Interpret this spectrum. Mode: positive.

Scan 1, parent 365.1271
strong (>30%): 127.077 [C7H11O2+] 155.072 [C8H11O3+] 183.067 [C9H11O4+]
medium (5-30%): 67.055 [C5H7+] 81.034 [C5H5O+] 86.097 95.050 [C6H7O+] 97.066 [C6H9O+] 123.045 [C7H7O2+] 125.061 [C7H9O2+] 135.046 [C8H7O2+] 137.025 [C7H5O3+] 140.048 167.072 [C9H11O3+]
weak (<5%): 51.051 53.039 [C4H5+] 81.070 107.051 [C7H7O+] 111.045 119.088 120.082 149.061 [C9H9O2+] 151.040 [C8H7O3+] 153.056 178.189 220.068 329.213
-> Tentative composition C18H21O8+. Another ion of the same compound would help confirm this. RT = 4.1 min

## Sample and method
Source: Mus musculus
Acquired on: Q Exactive
Title: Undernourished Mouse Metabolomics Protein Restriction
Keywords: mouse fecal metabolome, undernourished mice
